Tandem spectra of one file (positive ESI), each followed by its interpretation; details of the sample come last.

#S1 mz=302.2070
70.0656 (6, C4H8N+), 72.0812 (40, C4H10N+), 84.0810 (8, C5H10N+), 86.0966 (100, C5H12N+), 129.1024 (4, C6H13N2O+), 185.1651 (38, C10H21N2O+), 189.1236 (7, C8H17N2O3+), 199.1807 (12, C11H23N2O+), 213.1602 (12, C11H21N2O2+ (loss of C3H7NO2)), 227.1761 (3)
ID: [M+H]+ of C14H27N3O4; a weak lead is Ile-Val-Ala, CCC(C)C(N)C(=O)NC(C(=O)NC(C)C(=O)O)C(C)C or something close to it. Likely class: Polypeptides. Estimated probability 0.51. Observed at 442 s.
Chance of each structure for C14H27N3O4 [M+H]+: Ile-Val-Ala, CCC(C)C(N)C(=O)NC(C(=O)NC(C)C(=O)O)C(C)C: 0.14; Val-Ile-Ala, CCC(C)C(NC(=O)C(N)C(C)C)C(=O)NC(C)C(=O)O: 0.04; Leu-Val-Ala, CC(C)CC(N)C(=O)NC(C(=O)NC(C)C(=O)O)C(C)C: 0.03; not listed: 0.79

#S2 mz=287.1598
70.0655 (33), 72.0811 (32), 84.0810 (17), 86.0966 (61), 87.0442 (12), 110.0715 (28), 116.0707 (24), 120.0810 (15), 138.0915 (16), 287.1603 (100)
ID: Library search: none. Formula candidates: C13H23N2O5+ (score 0.09, explains 78%). Precursor loses C8H13NO5 to 84.0810. Small ions: 138.0915 C8H12NO+, 120.0810 C8H10N+, 116.0707 C5H10NO2+, 110.0715 C5H8N3+, 87.0442 C4H7O2+, 86.0966 C5H12N+, 84.0810 C5H10N+, 72.0811 C4H10N+, 70.0655 C4H8N+. Possible markers: 120.0810 (phenylalanine immonium), 110.0715 (histidine immonium), 86.0966 (leucine or isoleucine immonium). Observed at 443 s.

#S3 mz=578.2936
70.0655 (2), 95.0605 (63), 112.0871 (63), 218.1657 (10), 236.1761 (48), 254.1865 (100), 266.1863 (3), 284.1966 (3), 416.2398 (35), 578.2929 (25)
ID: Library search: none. Formula candidates: C25H44N3O12+ (score 0.20, explains 100%). Precursor loses C6H10O5 to 416.2398, C12H20O10 to 254.1865. Small ions: 112.0871 C5H10N3+, 95.0605 C5H7N2+. Observed at 444 s.

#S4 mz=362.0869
74.0604 (3), 84.0446 (3), 86.0966 (13, C5H12N+), 97.0286 (11, C5H5O2+), 132.1021 (4, C6H14NO2+), 136.0620 (100, C5H6N5+), 140.0707 (5), 203.1028 (3), 231.0977 (3), 362.0864 (3, precursor)
ID: Ion C11H17N5O7P+, likely [M+H]+ of C11H16N5O7P; structure open. Estimated probability 0.97. Observed at 445 s.
Chance of each structure for C11H16N5O7P [M+H]+: COP(=O)(O)OCC1OC(n2cnc3c(N)ncnc32)C(O)C1O: 0.21; 2'-O-methyladenosine 5'-monophosphate, COC1C(O)C(COP(=O)(O)O)OC1n1cnc2c(N)ncnc21: 0.04; not listed: 0.75

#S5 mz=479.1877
70.0655 (11, C4H8N+), 84.0446 (9, C4H6NO+), 96.0445 (7, C5H6NO+), 98.0602 (7, C5H8NO+), 126.0551 (24, C6H8NO2+), 138.0551 (100, C7H8NO2+), 144.0658 (19, C6H10NO3+), 168.0658 (24, C8H10NO3+), 186.0763 (24, C8H12NO4+), 204.0870 (37, C8H14NO5+)
ID: Likely (NAG)(NAM)-None, CC(=O)NC1C(OC2C(CO)OC(O)C(NC(C)=O)C2OC(C)C(=O)O)OC(CO)C(O)C1O or a close isomer (C19H32N2O13, [M+H-H2O]+). Likely class: Organooxygen compounds. Estimated probability 0.81. Observed at 446 s.
Chance of each structure: (NAG)(NAM)-None, CC(=O)NC1C(OC2C(CO)OC(O)C(NC(C)=O)C2OC(C)C(=O)O)OC(CO)C(O)C1O as [M+H-H2O]+: 0.34; (NAG)(anNAM)-None, CC(=O)NC1C(OC2C3COC(O3)C(NC(C)=O)C2OC(C)C(=O)O)OC(CO)C(O)C1O as [M+H]+: 0.07; beta-MurNAc-(1->4)-GlcpNAc, CC(=O)NC1C(O)OC(CO)C(OC2OC(CO)C(O)C(OC(C)C(=O)O)C2NC(C)=O)C1O as [M+H-H2O]+: 0.07; CC(=O)NC1C(OC(=O)C(C)OC2C(O)C(CO)OC(O)C2NC(C)=O)OC(CO)C(O)C1O as [M+H-H2O]+: 0.03; not listed: 0.49

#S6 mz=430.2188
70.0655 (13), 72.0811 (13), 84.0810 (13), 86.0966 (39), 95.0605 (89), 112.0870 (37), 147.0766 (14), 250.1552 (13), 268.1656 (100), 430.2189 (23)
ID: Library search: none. Formula candidates: C19H32N3O8+ (score 0.83, explains 100%). The first would be C19H31N3O8 as [M+H]+. Under C19H32N3O8+: fragments: 268.1656 C13H22N3O3+, 250.1552 C13H20N3O2+, 147.0766 C5H11N2O3+, 112.0870 C5H10N3+, 95.0605 C5H7N2+, 86.0966 C5H12N+, 84.0810 C5H10N+, 72.0811 C4H10N+, 70.0655 C4H8N+. Precursor loses C6H10O5 to 268.1656, C6H12O6 to 250.1552. Observed at 446 s.

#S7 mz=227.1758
70.0655 (9, C4H8N+), 72.0811 (2), 84.0446 (10, C4H6NO+), 84.0810 (2), 86.0966 (100, C5H12N+), 110.0715 (3), 116.0707 (13, C5H10NO2+), 156.0770 (3), 181.0977 (2), 199.1807 (6, C11H23N2O+ (loss of CO))
ID: [M+H-H2O]+ of C12H24N2O3; a weak lead is Leucylleucine, CC(C)CC(N)C(=O)NC(CC(C)C)C(=O)O or something close to it. Likely class: Carboxylic acids and derivatives. Estimated probability 0.51. Observed at 446 s.
Chance of each structure: Leucylleucine, CC(C)CC(N)C(=O)NC(CC(C)C)C(=O)O as [M+H-H2O]+: 0.27; Cyclo(L-leucyl-leucyl), CC(C)CC1NC(=O)C(CC(C)C)NC1=O as [M+H]+: 0.16; not listed: 0.57

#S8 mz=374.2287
70.0655 (2), 72.0811 (9, C4H10N+), 84.0810 (2), 86.0966 (100, C5H12N+), 130.0501 (2), 148.0607 (6, C5H10NO4+), 171.1495 (2), 199.1808 (37, C11H23N2O+), 227.1758 (13, C12H23N2O2+), 261.1445 (6, C11H21N2O5+)
ID: [M+H]+ of C17H31N3O6; a weak lead is Ile-Ile-Glu, CCC(C)C(N)C(=O)NC(C(=O)NC(CCC(=O)O)C(=O)O)C(C)CC or something close to it. Estimated probability 0.51. Observed at 448 s.
Chance of each structure for C17H31N3O6 [M+H]+: Ile-Ile-Glu, CCC(C)C(N)C(=O)NC(C(=O)NC(CCC(=O)O)C(=O)O)C(C)CC: 0.17; Leu-Leu-Glu, CC(C)CC(N)C(=O)NC(CC(C)C)C(=O)NC(CCC(=O)O)C(=O)O: 0.10; Ile-Leu-Glu, CCC(C)C(N)C(=O)NC(CC(C)C)C(=O)NC(CCC(=O)O)C(=O)O: 0.07; Leu-Ile-Glu, CCC(C)C(NC(=O)C(N)CC(C)C)C(=O)NC(CCC(=O)O)C(=O)O: 0.05; not listed: 0.61

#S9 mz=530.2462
70.0655 (100, C4H8N+), 72.0811 (8, C4H10N+), 84.0446 (16, C4H6NO+), 86.0966 (13, C5H12N+), 102.0551 (9, C4H8NO2+), 127.0868 (33, C6H11N2O+), 155.0817 (27, C7H11N2O2+), 215.1395 (48, C10H19N2O3+), 272.1606 (33, C12H22N3O4+), 466.2303 (9, C21H32N5O7+ (loss of CH2O2 + H2O))
ID: Ion formula probably C22H36N5O10+. Estimated probability 0.55. Observed at 448 s.

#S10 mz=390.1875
70.0655 (19, C4H8N+), 84.0446 (83, C4H6NO+), 86.0966 (100, C5H12N+), 102.0551 (39, C4H8NO2+), 129.0659 (14, C5H9N2O2+), 132.1021 (66, C6H14NO2+), 195.0767 (17, C9H11N2O3+), 213.0874 (15, C9H13N2O4+), 231.0980 (17, C9H15N2O5+), 241.0820 (23, C10H13N2O5+)
ID: [M+H]+ of C16H27N3O8; a weak lead is Glu-Glu-Leu, CC(C)CC(NC(=O)C(CCC(=O)O)NC(=O)C(N)CCC(=O)O)C(=O)O or something close to it. Likely class: Polypeptides. Estimated probability 0.52. Observed at 448 s.
Chance of each structure for C16H27N3O8 [M+H]+: Glu-Glu-Leu, CC(C)CC(NC(=O)C(CCC(=O)O)NC(=O)C(N)CCC(=O)O)C(=O)O: 0.30; Glu-Glu-Ile, CCC(C)C(NC(=O)C(CCC(=O)O)NC(=O)C(N)CCC(=O)O)C(=O)O: 0.05; not listed: 0.65

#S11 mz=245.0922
70.0655 (7, C4H8N+), 74.0240 (10, C2H4NO2+), 84.0810 (10), 86.0966 (20), 121.0650 (13, C8H9O+), 130.0654 (13, C9H8N+), 144.0810 (100, C10H10N+), 170.0603 (35, C11H8NO+ (loss of C2H5NO2)), 203.0818 (17, C11H11N2O2+ (loss of C2H2O)), 245.0922 (16, precursor)
ID: Ion formula probably C13H13N2O3+. Another ion of the same compound would help confirm this. Estimated probability 0.85. Observed at 450 s.

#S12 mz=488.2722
70.0655 (17, C4H8N+), 72.0812 (19, C4H10N+), 86.0966 (100, C5H12N+), 182.1292 (33, C9H16N3O+), 183.1132 (34, C9H15N2O2+), 200.1396 (26, C9H18N3O2+), 210.1240 (14, C10H16N3O2+), 228.1347 (16, C10H18N3O3+), 261.1447 (16, C11H21N2O5+), 470.2610 (13, C21H36N5O7+ (loss of H2O))
ID: Ion C21H38N5O8+, likely [M+H]+ of C21H37N5O8; structure open. Estimated probability 0.73. Observed at 450 s.

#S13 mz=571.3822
86.0966 (56, C5H12N+ (piece *CCCCCN)), 100.0394 (56, C4H6NO2+), 167.1182 (22, C9H15N2O+), 168.1022 (78, C9H14NO2+), 185.1288 (29, C9H17N2O2+ (piece *C(=O)CCC(=O)NCCCCCN)), 267.1341 (22, C13H19N2O4+), 285.1445 (16, C13H21N2O5+ (piece *C(=O)CCC(=O)NCCCCCNC(=O)CCC(=O)O)), 287.2442 (15, C14H31N4O2+ (piece *NCCCCCNC(=O)CCC(=O)NCCCCCN)), 369.2504 (14, C18H33N4O4+ (piece *C(=O)CCC(=O)NCCCCCNC(=O)CCC(=O)NCCCCCN)), 571.3828 (100, precursor)
ID: Likely NCCCCCNC(=O)CCC(=O)NCCCCCNC(=O)CCC(=O)NCCCCCNC(=O)CCC(=O)O (C27H50N6O7, [M+H]+). Estimated probability 0.73. Observed at 450 s.
Chance of each structure for C27H50N6O7 [M+H]+: NCCCCCNC(=O)CCC(=O)NCCCCCNC(=O)CCC(=O)NCCCCCNC(=O)CCC(=O)O: 0.73; not listed: 0.27

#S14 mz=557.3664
72.0811 (16, C4H10N+), 86.0966 (40, C5H12N+), 100.0394 (44, C4H6NO2+), 154.0865 (36, C8H12NO2+), 167.1182 (15, C9H15N2O+), 168.1022 (45, C9H14NO2+), 172.0971 (23, C8H14NO3+), 185.1288 (18, C9H17N2O2+), 267.1342 (13, C13H19N2O4+), 557.3673 (100, precursor)
ID: Ion C26H49N6O7+, likely [M+H]+ of C26H48N6O7; structure open. Estimated probability 0.90. Observed at 451 s.
Chance of each structure for C26H48N6O7 [M+H]+: NCCCCNC(=O)CCC(=O)NCCCCCNC(=O)CCC(=O)NCCCCCNC(=O)CCC(=O)O (in silico): 0.20; not listed: 0.80

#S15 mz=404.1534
70.0656 (4, C4H8N+), 72.0812 (7, C4H10N+), 84.0447 (5, C4H6NO+), 86.0966 (26, C5H12N+), 144.0658 (5, C6H10NO3+), 162.0764 (3, C6H12NO4+), 215.1397 (3), 242.1003 (6, C9H17NNaO5+), 287.1102 (11, C11H20NaO7+), 404.1534 (100, precursor)
ID: Ion C15H27NNaO10+, likely [M+Na]+ of C15H27NO10; structure open. Another ion of the same compound would help confirm this. Estimated probability 0.84. Observed at 451 s.

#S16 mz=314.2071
70.0655 (100, C4H8N+), 72.0811 (46, C4H10N+), 84.0810 (26, C5H10N+), 86.0966 (49, C5H12N+), 112.1122 (36, C7H14N+), 169.1338 (44, C9H17N2O+), 197.1288 (23, C10H17N2O2+), 222.1857 (17, C14H24NO+ (loss of CH4N2O3)), 240.1962 (19, C14H26NO2+ (loss of CH2N2O2)), 297.2534 (34)
ID: [M+H]+ of C15H27N3O4; a weak lead is Pro-Val-Val, CC(C)C(NC(=O)C(NC(=O)C1CCCN1)C(C)C)C(=O)O or something close to it. Estimated probability 0.57. Observed at 452 s.
Chance of each structure for C15H27N3O4 [M+H]+: Pro-Val-Val, CC(C)C(NC(=O)C(NC(=O)C1CCCN1)C(C)C)C(=O)O: 0.57; not listed: 0.43

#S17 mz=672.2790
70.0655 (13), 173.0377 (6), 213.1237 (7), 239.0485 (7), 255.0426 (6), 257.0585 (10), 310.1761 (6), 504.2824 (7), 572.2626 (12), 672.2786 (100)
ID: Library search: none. No confident formula. Small ions: 70.0655 C4H8N+. Possible markers: 70.0655 (proline immonium). Observed at 453 s.

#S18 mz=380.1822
70.0655 (3), 72.0811 (42, C4H10N+), 84.0810 (4, C5H10N+), 86.0966 (3), 110.0714 (2), 120.0810 (100, C8H10N+), 219.1497 (33, C13H19N2O+), 220.0970 (1), 247.1443 (9, C14H19N2O2+), 281.1132 (11, C13H17N2O5+ (loss of C5H9NO))
ID: [M+H]+ of C18H25N3O6; a weak lead is Val-Phe-Asp, CC(C)C(N)C(=O)NC(Cc1ccccc1)C(=O)NC(CC(=O)O)C(=O)O or something close to it. Likely class: Polypeptides. Estimated probability 0.64. Observed at 456 s.
Chance of each structure for C18H25N3O6 [M+H]+: Val-Phe-Asp, CC(C)C(N)C(=O)NC(Cc1ccccc1)C(=O)NC(CC(=O)O)C(=O)O: 0.64; not listed: 0.36

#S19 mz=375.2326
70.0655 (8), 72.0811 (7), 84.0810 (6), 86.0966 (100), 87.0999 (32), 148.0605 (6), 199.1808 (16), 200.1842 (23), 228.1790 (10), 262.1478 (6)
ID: Ion C17H32N3O6+, likely [M+H]+ of C17H31N3O6; structure open. The selected precursor is its M+1 isotope peak. Estimated probability 0.88. Observed at 456 s.

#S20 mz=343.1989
70.0655 (44, C4H8N+), 72.0811 (12, C4H10N+), 84.0810 (14, C5H10N+), 86.0966 (100, C5H12N+), 116.0707 (50, C5H10NO2+), 141.1024 (15, C7H13N2O+), 155.1181 (27, C8H15N2O+), 183.1131 (21, C9H15N2O2+), 200.1404 (88, C9H18N3O2+), 228.1346 (19, C10H18N3O3+)
ID: [M+H]+ of C15H26N4O5; a weak lead is Asn-Leu-Pro, CC(C)CC(NC(=O)C(N)CC(N)=O)C(=O)N1CCCC1C(=O)O or something close to it. Likely class: Carboxylic acids and derivatives. Estimated probability 0.52. Observed at 456 s.
Chance of each structure for C15H26N4O5 [M+H]+: Asn-Ile-Pro, CCC(C)C(NC(=O)C(N)CC(N)=O)C(=O)N1CCCC1C(=O)O: 0.27; Asn-Leu-Pro, CC(C)CC(NC(=O)C(N)CC(N)=O)C(=O)N1CCCC1C(=O)O: 0.09; not listed: 0.64

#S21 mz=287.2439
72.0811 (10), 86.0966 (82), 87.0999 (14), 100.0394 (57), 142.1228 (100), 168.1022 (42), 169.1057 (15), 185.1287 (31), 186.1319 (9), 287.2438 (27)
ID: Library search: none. No confident formula. Small ions: 142.1228 C8H16NO+, 100.0394 C4H6NO2+, 86.0966 C5H12N+, 72.0811 C4H10N+. Possible markers: 86.0966 (leucine or isoleucine immonium). Observed at 457 s.

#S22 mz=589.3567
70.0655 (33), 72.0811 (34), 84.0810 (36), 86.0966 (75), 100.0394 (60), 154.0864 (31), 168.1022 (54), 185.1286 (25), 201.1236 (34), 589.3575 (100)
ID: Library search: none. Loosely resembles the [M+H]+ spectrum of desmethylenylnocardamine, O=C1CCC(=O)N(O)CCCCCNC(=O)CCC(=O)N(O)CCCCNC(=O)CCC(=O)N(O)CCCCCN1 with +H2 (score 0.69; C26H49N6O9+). No confident formula. Small ions: 154.0864 C8H12NO2+, 100.0394 C4H6NO2+, 86.0966 C5H12N+, 84.0810 C5H10N+, 72.0811 C4H10N+, 70.0655 C4H8N+. Possible markers: 86.0966 (leucine or isoleucine immonium), 84.0810 (lysine or pipecolate immonium), 70.0655 (proline immonium). Observed at 458 s.

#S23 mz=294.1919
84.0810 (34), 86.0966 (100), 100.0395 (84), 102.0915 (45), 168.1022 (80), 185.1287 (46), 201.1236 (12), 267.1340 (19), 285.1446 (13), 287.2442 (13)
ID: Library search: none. Formula candidates: C13H28NO6+ (score 0.10, explains 50%). Small ions: 102.0915 C5H12NO+, 86.0966 C5H12N+, 84.0810 C5H10N+. Possible markers: 86.0966 (leucine or isoleucine immonium), 84.0810 (lysine or pipecolate immonium). Observed at 459 s.

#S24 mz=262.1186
85.0399 (14, C3H5N2O+), 130.0653 (20, C9H8N+), 132.0810 (35, C9H10N+), 146.0603 (43, C9H8NO+), 159.0920 (13, C10H11N2+), 170.0603 (10, C11H8NO+ (loss of C2H8N2O2)), 188.0709 (100, C11H10NO2+ (loss of C2H6N2O)), 205.0975 (27, C11H13N2O2+ (loss of C2H3NO)), 216.1136 (21, C12H14N3O+ (loss of CH2O2)), 262.1185 (9, precursor)
ID: [M+H]+ of C13H15N3O3; a weak lead is Glycyl-tryptophan, NCC(=O)NC(Cc1c[nH]c2ccccc12)C(=O)O or something close to it. Likely class: Carboxylic acids and derivatives. Estimated probability 0.68. Observed at 460 s.
Chance of each structure for C13H15N3O3 [M+H]+: Glycyl-tryptophan, NCC(=O)NC(Cc1c[nH]c2ccccc12)C(=O)O: 0.68; not listed: 0.32

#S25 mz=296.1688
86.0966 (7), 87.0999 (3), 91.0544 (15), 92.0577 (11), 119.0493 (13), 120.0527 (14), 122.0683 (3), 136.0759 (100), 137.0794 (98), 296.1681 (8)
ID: Likely H-Tyr-Leu-OH, CC(C)CC(NC(=O)C(N)Cc1ccc(O)cc1)C(=O)O or a close isomer (C15H22N2O4, [M+H]+). Likely class: Carboxylic acids and derivatives. The selected precursor is its M+1 isotope peak. Estimated probability 0.87. Observed at 461 s.

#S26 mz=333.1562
83.0606 (72, C4H7N2+), 84.0446 (50, C4H6NO+), 86.0966 (52, C5H12N+), 130.0653 (63, C9H8N+), 132.0810 (40, C9H10N+), 159.0920 (35, C10H11N2+), 188.0709 (86, C11H10NO2+), 270.1239 (37, C15H16N3O2+ (loss of CH5NO2)), 315.1450 (100, C16H19N4O3+ (loss of H2O)), 316.1296 (39, C16H18N3O4+ (loss of NH3))
ID: [M+H]+ of C16H20N4O4; a weak lead is Glutaminyl-tryptophan, NC(=O)CCC(N)C(=O)NC(Cc1c[nH]c2ccccc12)C(=O)O or something close to it. Likely class: Carboxylic acids and derivatives. Estimated probability 0.64. Observed at 461 s.
Chance of each structure for C16H20N4O4 [M+H]+: Glutaminyl-tryptophan, NC(=O)CCC(N)C(=O)NC(Cc1c[nH]c2ccccc12)C(=O)O: 0.64; NC(=O)C(N)CCC(=O)NC(Cc1c[nH]c2ccccc12)C(=O)O: 0.04; not listed: 0.32

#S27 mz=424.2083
84.0446 (18, C4H6NO+), 86.0966 (100, C5H12N+), 102.0551 (13, C4H8NO2+), 120.0809 (9, C8H10N+), 136.0759 (26, C8H10NO+), 165.0549 (13, C9H9O3+), 182.0815 (21, C9H12NO3+), 215.1396 (43, C10H19N2O3+), 243.1342 (24, C11H19N2O4+), 293.1132 (12, C14H17N2O5+)
ID: [M+H]+ of C20H29N3O7; a weak lead is Ile-Glu-Tyr, CCC(C)C(N)C(=O)NC(CCC(=O)O)C(=O)NC(Cc1ccc(O)cc1)C(=O)O or something close to it. Likely class: Polypeptides. Estimated probability 0.52. Observed at 464 s.

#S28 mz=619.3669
84.0810 (82, C5H10N+), 100.0395 (43, C4H6NO2+), 102.0915 (57, C5H12NO+), 184.0971 (25, C9H14NO3+), 201.1236 (100, C9H17N2O3+), 283.1288 (30, C13H19N2O5+), 301.1392 (39, C13H21N2O6+), 319.2342 (35, C14H31N4O4+), 519.3510 (59, C23H47N6O7+), 619.3674 (67, precursor)
ID: [M+H]+ of C27H50N6O10; best candidate, uncertain: Desferrioxamine G1, NCCCCCN(O)C(=O)CCC(O)=NCCCCCN(O)C(=O)CCC(O)=NCCCCCN(O)C(=O)CCC(=O)O. Likely class: Fatty Acyls. Estimated probability 0.60. Observed at 465 s.
Chance of each structure for C27H50N6O10 [M+H]+: Desferrioxamine G1, NCCCCCN(O)C(=O)CCC(O)=NCCCCCN(O)C(=O)CCC(O)=NCCCCCN(O)C(=O)CCC(=O)O: 0.60; not listed: 0.40

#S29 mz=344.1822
70.0656 (51, C4H8N+), 86.0967 (39, C5H12N+), 88.0395 (6, C3H6NO2+), 116.0708 (100, C5H10NO2+), 130.0865 (23, C6H12NO2+), 141.1024 (6, C7H13N2O+), 156.1023 (6, C8H14NO2+), 185.0923 (4, C8H13N2O3+), 201.1236 (43, C9H17N2O3+), 229.1189 (5, C10H17N2O4+)
ID: [M+H]+ of C15H25N3O6; a weak lead is Asp-Ile-Pro, CCC(C)C(NC(=O)C(N)CC(=O)O)C(=O)N1CCCC1C(=O)O or something close to it. Likely class: Carboxylic acids and derivatives. Estimated probability 0.57. Observed at 466 s.
Chance of each structure for C15H25N3O6 [M+H]+: Asp-Ile-Pro, CCC(C)C(NC(=O)C(N)CC(=O)O)C(=O)N1CCCC1C(=O)O: 0.57; Asp-Leu-Pro, CC(C)CC(NC(=O)C(N)CC(=O)O)C(=O)N1CCCC1C(=O)O: 0.05; not listed: 0.38

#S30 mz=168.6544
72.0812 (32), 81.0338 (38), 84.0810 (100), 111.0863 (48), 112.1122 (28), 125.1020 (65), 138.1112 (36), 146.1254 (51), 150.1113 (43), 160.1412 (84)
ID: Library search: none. No confident formula. Observed at 467 s.

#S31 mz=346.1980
72.0811 (62, C4H10N+), 86.0966 (100, C5H12N+), 132.1021 (12, C6H14NO2+), 147.0806 (12, C10H11O+), 187.1080 (17, C8H15N2O3+), 199.1807 (28, C11H23N2O+), 201.1235 (17, C9H17N2O3+), 207.1020 (15, C12H15O3+), 215.1032 (19, C9H15N2O4+), 247.1290 (16, C10H19N2O5+ (loss of C5H9NO))
ID: [M+H]+ of C15H27N3O6; a weak lead is Val-Asp-Ile, CCC(C)C(NC(=O)C(CC(=O)O)NC(=O)C(N)C(C)C)C(=O)O or something close to it. Estimated probability 0.52. Observed at 470 s.
Chance of each structure for C15H27N3O6 [M+H]+: Val-Asp-Ile, CCC(C)C(NC(=O)C(CC(=O)O)NC(=O)C(N)C(C)C)C(=O)O: 0.14; Val-Asp-Leu, CC(C)CC(NC(=O)C(CC(=O)O)NC(=O)C(N)C(C)C)C(=O)O: 0.06; not listed: 0.80

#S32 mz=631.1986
70.0292 (23, C3H4NO+), 72.0812 (17, C4H10N+), 86.0966 (17, C5H12N+), 146.0603 (100, C9H8NO+), 174.0553 (32, C10H8NO2+), 188.0709 (64, C11H10NO2+), 216.0660 (17, C12H10NO3+), 289.0820 (15, C14H13N2O5+), 307.0923 (71, C14H15N2O6+), 349.1037 (21, C16H17N2O7+)
ID: [M+H]+ of C26H34N2O16; a weak lead is O=C(O)CC(NC(=O)CC1C(=O)N(C2OC(CO)C(OC3OC(CO)C(O)C(O)C3O)C(O)C2O)c2ccccc21)C(=O)O or something close to it. Estimated probability 0.51. Observed at 472 s.
Chance of each structure for C26H34N2O16 [M+H]+: O=C(O)CC(NC(=O)CC1C(=O)N(C2OC(CO)C(OC3OC(CO)C(O)C(O)C3O)C(O)C2O)c2ccccc21)C(=O)O: 0.35; not listed: 0.65

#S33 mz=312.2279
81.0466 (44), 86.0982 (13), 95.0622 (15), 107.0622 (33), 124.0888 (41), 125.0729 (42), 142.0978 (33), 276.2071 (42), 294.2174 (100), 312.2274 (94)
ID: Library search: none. No confident formula. Precursor loses H2O to 294.2174, 2 H2O to 276.2071. Small ions: 142.0978 C6H12N3O+. Observed at 472 s.

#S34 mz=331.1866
72.0812 (29, C4H10N+), 86.0966 (58, C5H12N+), 87.0999 (16), 126.0915 (31, C7H12NO+), 136.0759 (14, C8H10NO+), 154.0865 (100, C8H12NO2+), 172.0971 (26, C8H14NO3+), 185.1651 (19, C10H21N2O+), 186.1687 (19), 267.1704 (18, C14H23N2O3+ (loss of CH2O2 + H2O))
ID: Ion C15H27N2O6+, likely [M+H]+ of C15H26N2O6; structure open. Estimated probability 0.90. Observed at 473 s.

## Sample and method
Species: Solanum lycopersicum
MS platform: Q Exactive
Study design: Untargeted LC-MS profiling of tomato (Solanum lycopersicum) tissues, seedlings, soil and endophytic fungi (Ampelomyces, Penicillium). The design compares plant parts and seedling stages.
Extract: methanol-water (1:1)
Method: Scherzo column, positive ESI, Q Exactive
Material: Endocarp
Study: Tomato Endophyte Positive Mode
